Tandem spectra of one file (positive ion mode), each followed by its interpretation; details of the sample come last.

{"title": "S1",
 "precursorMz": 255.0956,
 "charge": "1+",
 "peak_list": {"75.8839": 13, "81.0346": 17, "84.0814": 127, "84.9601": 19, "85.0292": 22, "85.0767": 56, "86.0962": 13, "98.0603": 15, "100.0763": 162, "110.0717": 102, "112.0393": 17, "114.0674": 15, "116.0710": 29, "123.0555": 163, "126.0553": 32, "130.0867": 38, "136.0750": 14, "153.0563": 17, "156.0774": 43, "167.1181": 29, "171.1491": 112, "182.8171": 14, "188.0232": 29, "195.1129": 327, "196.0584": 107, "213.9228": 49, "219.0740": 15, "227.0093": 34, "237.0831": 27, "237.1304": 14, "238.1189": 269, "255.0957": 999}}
Fragments with one fitting formula: 130.0867 C6H12NO2+, 126.0553 C6H8NO2+, 116.0710 C5H10NO2+, 112.0393 C5H6NO2+, 110.0717 C5H8N3+, 100.0763 C5H10NO+, 85.0767 C4H9N2+, 85.0292 C4H5O2+, 84.0814 C5H10N+. It comes off at 31 s.

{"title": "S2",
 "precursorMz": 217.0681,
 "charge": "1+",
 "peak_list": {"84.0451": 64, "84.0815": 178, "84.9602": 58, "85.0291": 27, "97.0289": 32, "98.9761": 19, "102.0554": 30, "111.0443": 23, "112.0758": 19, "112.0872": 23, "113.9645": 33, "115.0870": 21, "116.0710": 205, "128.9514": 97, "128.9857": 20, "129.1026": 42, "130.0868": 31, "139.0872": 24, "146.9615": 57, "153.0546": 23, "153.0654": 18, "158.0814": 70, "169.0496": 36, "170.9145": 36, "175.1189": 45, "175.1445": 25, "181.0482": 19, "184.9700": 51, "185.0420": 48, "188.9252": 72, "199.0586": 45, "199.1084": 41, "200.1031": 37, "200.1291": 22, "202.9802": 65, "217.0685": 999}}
Losses from the precursor: H2O to 199.0586, CH4O to 185.0420. Fragments with one fitting formula: 112.0758 C6H10NO+. It comes off at 28 s.

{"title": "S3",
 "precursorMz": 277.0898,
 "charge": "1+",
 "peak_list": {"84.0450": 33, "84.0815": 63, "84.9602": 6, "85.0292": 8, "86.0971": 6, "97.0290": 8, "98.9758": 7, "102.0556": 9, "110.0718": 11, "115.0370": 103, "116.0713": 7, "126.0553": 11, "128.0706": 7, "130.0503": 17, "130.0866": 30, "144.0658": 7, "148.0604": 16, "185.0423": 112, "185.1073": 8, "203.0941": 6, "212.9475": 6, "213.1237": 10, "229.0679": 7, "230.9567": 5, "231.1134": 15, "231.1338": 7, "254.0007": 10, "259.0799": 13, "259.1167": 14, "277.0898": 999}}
Losses from the precursor: H2O to 259.0799, C6H10O5 to 115.0370. Fragments with one fitting formula: 144.0658 C6H10NO3+, 130.0866 C6H12NO2+, 130.0503 C5H8NO3+, 126.0553 C6H8NO2+, 116.0713 C5H10NO2+, 102.0556 C4H8NO2+, 97.0290 C5H5O2+, 85.0292 C4H5O2+, 84.0815 C5H10N+, 84.0450 C4H6NO+. It comes off at 26 s.

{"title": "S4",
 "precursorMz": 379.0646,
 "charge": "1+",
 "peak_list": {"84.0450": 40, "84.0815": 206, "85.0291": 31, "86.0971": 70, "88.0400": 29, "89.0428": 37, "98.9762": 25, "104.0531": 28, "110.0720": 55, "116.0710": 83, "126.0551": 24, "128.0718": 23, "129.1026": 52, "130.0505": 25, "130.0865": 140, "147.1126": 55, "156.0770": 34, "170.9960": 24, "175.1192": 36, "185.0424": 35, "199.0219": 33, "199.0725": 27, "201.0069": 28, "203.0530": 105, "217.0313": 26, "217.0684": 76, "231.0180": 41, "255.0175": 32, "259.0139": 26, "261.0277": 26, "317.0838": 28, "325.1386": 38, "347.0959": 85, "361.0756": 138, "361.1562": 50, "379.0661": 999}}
Fragments with one fitting formula: 156.0770 C6H10N3O2+, 147.1126 C6H15N2O2+, 130.0865 C6H12NO2+, 130.0505 C5H8NO3+, 129.1026 C6H13N2O+, 116.0710 C5H10NO2+, 88.0400 C3H6NO2+, 86.0971 C5H12N+, 85.0291 C4H5O2+, 84.0815 C5H10N+, 84.0450 C4H6NO+. It comes off at 24 s.

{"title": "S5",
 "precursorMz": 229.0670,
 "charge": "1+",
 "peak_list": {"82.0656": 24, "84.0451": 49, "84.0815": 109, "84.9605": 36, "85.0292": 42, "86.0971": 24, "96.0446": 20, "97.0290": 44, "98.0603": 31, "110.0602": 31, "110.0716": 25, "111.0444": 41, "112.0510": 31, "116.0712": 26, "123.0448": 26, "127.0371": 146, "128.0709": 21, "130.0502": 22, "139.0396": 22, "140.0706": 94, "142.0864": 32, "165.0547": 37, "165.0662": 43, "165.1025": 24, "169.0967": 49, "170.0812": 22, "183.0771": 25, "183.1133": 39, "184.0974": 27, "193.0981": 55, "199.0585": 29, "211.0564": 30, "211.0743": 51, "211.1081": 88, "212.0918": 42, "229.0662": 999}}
Losses from the precursor: H2O to 211.0564. Fragments with one fitting formula: 85.0292 C4H5O2+. It comes off at 30 s.

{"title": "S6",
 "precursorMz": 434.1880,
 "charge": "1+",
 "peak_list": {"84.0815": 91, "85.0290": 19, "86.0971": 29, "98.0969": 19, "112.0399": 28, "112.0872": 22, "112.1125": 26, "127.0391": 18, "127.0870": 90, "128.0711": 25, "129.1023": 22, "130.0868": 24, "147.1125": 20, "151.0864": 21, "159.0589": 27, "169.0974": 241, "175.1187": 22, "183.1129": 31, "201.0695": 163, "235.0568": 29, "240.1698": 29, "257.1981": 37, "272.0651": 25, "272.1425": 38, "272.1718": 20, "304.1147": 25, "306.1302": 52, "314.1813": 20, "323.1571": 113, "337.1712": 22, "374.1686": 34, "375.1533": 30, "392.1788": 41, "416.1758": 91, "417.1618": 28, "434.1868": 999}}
Losses from the precursor: NH3 to 417.1618, C2H2O to 392.1788, C2H4O2 to 374.1686. Fragments with one fitting formula: 147.1125 C6H15N2O2+, 130.0868 C6H12NO2+, 128.0711 C6H10NO2+, 127.0870 C6H11N2O+, 127.0391 C6H7O3+, 112.1125 C7H14N+, 112.0872 C5H10N3+, 112.0399 C5H6NO2+, 98.0969 C6H12N+, 86.0971 C5H12N+, 85.0290 C4H5O2+, 84.0815 C5H10N+. It comes off at 24 s.

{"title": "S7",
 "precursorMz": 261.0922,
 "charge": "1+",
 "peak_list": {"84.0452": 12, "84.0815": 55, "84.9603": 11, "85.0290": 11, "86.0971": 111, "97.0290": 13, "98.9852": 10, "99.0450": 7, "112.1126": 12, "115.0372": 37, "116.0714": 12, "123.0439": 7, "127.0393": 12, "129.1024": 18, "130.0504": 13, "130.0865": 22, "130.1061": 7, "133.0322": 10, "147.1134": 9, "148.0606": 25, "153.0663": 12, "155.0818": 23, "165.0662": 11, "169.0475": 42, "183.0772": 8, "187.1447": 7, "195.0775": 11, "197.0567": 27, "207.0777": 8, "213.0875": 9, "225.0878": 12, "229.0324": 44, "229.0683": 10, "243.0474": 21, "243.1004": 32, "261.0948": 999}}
Fragments with one fitting formula: 155.0818 C7H11N2O2+, 153.0663 C7H9N2O2+, 147.1134 C6H15N2O2+, 130.0865 C6H12NO2+, 130.0504 C5H8NO3+, 127.0393 C6H7O3+, 116.0714 C5H10NO2+, 112.1126 C7H14N+, 99.0450 C5H7O2+, 97.0290 C5H5O2+, 86.0971 C5H12N+, 85.0290 C4H5O2+, 84.0815 C5H10N+, 84.0452 C4H6NO+. It comes off at 27 s.

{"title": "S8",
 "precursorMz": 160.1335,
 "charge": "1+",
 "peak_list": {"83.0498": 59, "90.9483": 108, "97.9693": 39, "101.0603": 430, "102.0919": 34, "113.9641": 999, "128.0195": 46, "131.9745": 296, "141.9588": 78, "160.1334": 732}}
Tentative composition C8H18NO2+. Some main peaks are unassigned, so the spectrum may be mixed. It comes off at 28 s.

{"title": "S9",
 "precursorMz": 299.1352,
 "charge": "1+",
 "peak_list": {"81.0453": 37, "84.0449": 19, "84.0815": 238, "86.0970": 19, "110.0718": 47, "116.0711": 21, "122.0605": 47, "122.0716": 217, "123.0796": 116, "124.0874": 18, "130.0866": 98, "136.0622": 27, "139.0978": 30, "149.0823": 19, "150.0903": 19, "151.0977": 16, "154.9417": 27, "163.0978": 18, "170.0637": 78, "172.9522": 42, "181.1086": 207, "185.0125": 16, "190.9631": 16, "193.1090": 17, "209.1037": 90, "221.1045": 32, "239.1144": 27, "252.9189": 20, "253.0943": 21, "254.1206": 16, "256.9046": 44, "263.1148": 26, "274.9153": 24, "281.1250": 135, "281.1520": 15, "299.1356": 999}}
Losses from the precursor: H2O to 281.1250, 2 H2O to 263.1148, C2H4O2 to 239.1144. Tentative formulas, best first: C12H19N4O5+ (score 0.86, explains 77%). If right, neutral C12H18N4O5, [M+H]+. Under C12H19N4O5+: main product ions: 281.1250 C12H17N4O4+, 263.1148 C12H15N4O3+, 253.0943 C10H13N4O4+, 239.1144 C10H15N4O3+, 221.1045 C10H13N4O2+, 209.1037 C9H13N4O2+, 193.1090 C9H13N4O+, 181.1086 C8H13N4O+, 149.0823 C7H9N4+, 139.0978 C6H11N4+, 130.0866 C6H12NO2+, 124.0874 C6H10N3+, 122.0716 C6H8N3+, 122.0605 C7H8NO+, 116.0711 C5H10NO2+, 110.0718 C5H8N3+, 86.0970 C5H12N+, 84.0815 C5H10N+, 84.0449 C4H6NO+, 81.0453 C4H5N2+. It comes off at 25 s.

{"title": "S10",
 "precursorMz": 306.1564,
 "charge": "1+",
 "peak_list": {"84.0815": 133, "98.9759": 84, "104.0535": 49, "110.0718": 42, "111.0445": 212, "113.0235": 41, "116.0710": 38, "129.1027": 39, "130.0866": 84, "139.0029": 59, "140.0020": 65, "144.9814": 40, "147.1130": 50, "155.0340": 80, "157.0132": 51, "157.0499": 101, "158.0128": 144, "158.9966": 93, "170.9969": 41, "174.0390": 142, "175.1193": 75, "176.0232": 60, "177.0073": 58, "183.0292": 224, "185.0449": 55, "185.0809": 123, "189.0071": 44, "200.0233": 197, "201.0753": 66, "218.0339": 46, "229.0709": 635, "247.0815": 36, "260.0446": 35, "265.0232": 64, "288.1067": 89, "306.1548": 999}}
Fragments with one fitting formula: 147.1130 C6H15N2O2+, 130.0866 C6H12NO2+, 129.1027 C6H13N2O+, 116.0710 C5H10NO2+, 113.0235 C5H5O3+, 111.0445 C6H7O2+, 84.0815 C5H10N+. It comes off at 25 s.

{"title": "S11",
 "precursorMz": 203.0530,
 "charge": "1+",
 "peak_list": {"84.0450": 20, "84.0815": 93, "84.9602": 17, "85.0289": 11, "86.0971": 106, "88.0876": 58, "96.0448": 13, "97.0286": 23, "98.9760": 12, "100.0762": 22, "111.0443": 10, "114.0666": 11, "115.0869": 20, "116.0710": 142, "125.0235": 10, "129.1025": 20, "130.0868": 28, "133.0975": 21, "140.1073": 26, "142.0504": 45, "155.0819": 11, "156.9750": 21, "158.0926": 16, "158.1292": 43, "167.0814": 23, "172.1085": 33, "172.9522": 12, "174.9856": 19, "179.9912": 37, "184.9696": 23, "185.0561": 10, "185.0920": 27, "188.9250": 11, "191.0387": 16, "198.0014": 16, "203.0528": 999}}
Fragments with one fitting formula: 96.0448 C5H6NO+, 84.0450 C4H6NO+. It comes off at 27 s.

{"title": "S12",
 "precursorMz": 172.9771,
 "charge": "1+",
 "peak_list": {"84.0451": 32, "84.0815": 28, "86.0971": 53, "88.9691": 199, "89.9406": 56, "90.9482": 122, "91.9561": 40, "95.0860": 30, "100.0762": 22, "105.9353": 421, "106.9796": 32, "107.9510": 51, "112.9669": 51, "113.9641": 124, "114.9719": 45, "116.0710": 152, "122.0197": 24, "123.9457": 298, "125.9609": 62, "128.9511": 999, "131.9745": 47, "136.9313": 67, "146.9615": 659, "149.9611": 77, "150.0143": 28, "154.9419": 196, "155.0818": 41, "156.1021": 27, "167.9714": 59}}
Likely inorganic or metal-containing ion. It comes off at 29 s.

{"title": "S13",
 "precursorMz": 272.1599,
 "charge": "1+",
 "peak_list": {"84.0814": [75, "C5H10N+"], "84.9604": 29, "85.0293": [57, "C4H5O2+"], "86.0970": 38, "97.0292": [55, "C5H5O2+"], "100.0764": [164, "C5H10NO+"], "110.0720": [62, "C5H8N3+"], "112.0763": [65, "C6H10NO+"], "112.0875": [57, "C5H10N3+"], "116.0711": [705, "C5H10NO2+"], "127.0871": [67, "C6H11N2O+"], "128.0710": 24, "129.1024": 29, "133.0320": 32, "136.0761": 30, "139.0868": [44, "C7H11N2O+"], "140.0706": [67, "C7H10NO2+"], "145.0499": 31, "157.0974": [100, "C7H13N2O2+"], "158.0813": [93, "C7H12NO3+"], "158.0933": 25, "173.0923": [999, "C7H13N2O3+"], "175.1194": 177, "182.0328": 41, "182.0797": 28, "191.0390": 82, "195.1130": 26, "208.0968": 25, "213.1229": 50, "226.1209": 83, "236.0903": 89, "254.0620": 28, "254.1005": 109, "254.1580": 32, "255.1337": [347, "C12H19N2O4+"], "263.0612": 28}}
Ion C12H22N3O4+, likely [M+H]+ of C12H21N3O4; structure open. It comes off at 26 s.

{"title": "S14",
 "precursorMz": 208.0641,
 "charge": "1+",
 "peak_list": {"84.0815": 31, "84.9604": 71, "85.0290": 27, "87.0270": [51, "C4H7S+"], "88.0400": [226, "C3H6NO2+"], "112.0763": 39, "114.0554": [880, "C5H8NO2+"], "114.0915": 30, "125.9867": 21, "133.0321": [476, "C5H9O2S+"], "143.9972": 23, "156.9745": 40, "160.0603": 21, "162.0585": [999, "C6H12NO2S+"], "162.0948": 49, "172.0972": 29, "174.9857": 32, "184.9698": 57, "190.1077": 63, "202.9806": 51, "208.0638": [130, "C7H14NO4S+ (precursor)"]}}
Tentatively 2-(carboxymethylamino)-4-methylsulfanylbutanoic acid, CSCCC(NCC(=O)O)C(=O)O (C7H13NO4S, [M+H]+). Class: Carboxylic acids and derivatives. It comes off at 27 s.
Chance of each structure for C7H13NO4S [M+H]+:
  2-(carboxymethylamino)-4-methylsulfanylbutanoic acid, CSCCC(NCC(=O)O)C(=O)O: 0.59
  something else: 0.41

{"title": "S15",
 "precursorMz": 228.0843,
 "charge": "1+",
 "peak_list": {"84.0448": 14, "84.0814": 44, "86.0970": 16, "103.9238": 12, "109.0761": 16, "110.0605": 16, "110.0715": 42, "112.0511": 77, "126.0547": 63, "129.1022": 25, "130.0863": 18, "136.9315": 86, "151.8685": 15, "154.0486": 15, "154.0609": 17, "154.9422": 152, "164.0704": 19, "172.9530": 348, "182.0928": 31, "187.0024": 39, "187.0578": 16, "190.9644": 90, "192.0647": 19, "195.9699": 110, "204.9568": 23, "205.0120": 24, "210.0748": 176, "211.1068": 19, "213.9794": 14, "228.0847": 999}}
The ion is C8H15NNaO5+. This scan alone may not settle the call. It comes off at 28 s.

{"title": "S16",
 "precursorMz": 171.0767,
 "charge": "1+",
 "peak_list": {"84.0450": [17, "C4H6NO+"], "84.0815": 14, "88.9533": 34, "95.0608": [16, "C5H7N2+"], "96.0688": 166, "97.0766": [24, "C5H9N2+"], "98.9760": 13, "99.0447": 11, "100.0762": 14, "100.1126": 9, "110.0718": 13, "119.0182": 22, "125.0713": [402, "C6H9N2O+"], "128.0234": 37, "130.0170": 12, "130.0503": 10, "146.9966": 8, "153.0656": [23, "C7H9N2O2+"], "171.0766": [999, "C7H11N2O3+ (precursor)"]}}
Tentatively 1-methyl-5-imidazolelactic acid, Cn1cncc1CC(O)C(=O)O (C7H10N2O3, [M+H]+). It comes off at 26 s.
Chance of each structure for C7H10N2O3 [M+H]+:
  1-methyl-5-imidazolelactic acid, Cn1cncc1CC(O)C(=O)O: 0.58
  something else: 0.42

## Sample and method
Sample origin: Mus musculus
Instrument: Q Exactive
Study design: Mice were fed a normal, iron-enriched (0.6% Fe) or iron-depleted diet for about three months. Fecal metabolites were tracked over time to see how dietary iron changes the gut metabolome.
Sample: time: day 82; treatment: iron-deficient diet; method: C18 reverse phase, positive ESI, Q Exactive; extract: methanol-water (4:1); material: feces; health: healthy
Study: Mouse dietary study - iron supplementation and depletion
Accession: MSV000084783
